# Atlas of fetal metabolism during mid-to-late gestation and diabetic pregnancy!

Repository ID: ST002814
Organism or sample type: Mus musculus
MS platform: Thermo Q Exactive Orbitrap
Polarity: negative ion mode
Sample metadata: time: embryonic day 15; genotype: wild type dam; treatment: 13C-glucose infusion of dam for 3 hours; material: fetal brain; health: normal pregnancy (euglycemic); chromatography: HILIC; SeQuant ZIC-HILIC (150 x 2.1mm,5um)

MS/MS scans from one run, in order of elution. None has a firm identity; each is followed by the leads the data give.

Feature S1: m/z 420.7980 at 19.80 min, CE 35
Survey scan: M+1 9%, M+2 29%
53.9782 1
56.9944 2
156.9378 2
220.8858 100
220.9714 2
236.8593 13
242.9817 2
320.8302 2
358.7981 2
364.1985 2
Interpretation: Likely inorganic or metal-containing ion.

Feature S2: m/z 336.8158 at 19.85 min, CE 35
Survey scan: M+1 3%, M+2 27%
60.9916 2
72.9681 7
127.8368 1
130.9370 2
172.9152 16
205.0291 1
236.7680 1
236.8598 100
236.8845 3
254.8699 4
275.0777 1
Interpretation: Likely inorganic or metal-containing ion.

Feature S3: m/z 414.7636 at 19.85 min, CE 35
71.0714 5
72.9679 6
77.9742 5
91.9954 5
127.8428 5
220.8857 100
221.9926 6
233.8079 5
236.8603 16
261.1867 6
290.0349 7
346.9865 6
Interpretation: Likely inorganic or metal-containing ion.

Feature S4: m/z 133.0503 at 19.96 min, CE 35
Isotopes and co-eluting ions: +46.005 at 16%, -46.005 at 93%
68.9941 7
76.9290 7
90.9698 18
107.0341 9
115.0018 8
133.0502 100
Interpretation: Tentative composition C5H9O4-. A better scan would help confirm this.

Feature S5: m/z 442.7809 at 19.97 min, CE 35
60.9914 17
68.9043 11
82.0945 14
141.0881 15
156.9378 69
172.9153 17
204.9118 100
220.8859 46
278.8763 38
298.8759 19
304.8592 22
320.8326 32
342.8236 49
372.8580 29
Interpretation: Likely inorganic or metal-containing ion.

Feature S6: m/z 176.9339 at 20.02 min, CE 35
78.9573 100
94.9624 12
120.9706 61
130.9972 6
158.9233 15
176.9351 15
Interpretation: Likely inorganic or metal-containing ion.

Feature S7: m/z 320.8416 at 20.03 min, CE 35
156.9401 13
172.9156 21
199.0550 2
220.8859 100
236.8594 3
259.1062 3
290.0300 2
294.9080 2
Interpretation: Likely inorganic or metal-containing ion.

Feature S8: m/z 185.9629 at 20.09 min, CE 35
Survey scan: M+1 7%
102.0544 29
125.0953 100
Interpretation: Likely inorganic or metal-containing ion. A better scan would help confirm this.
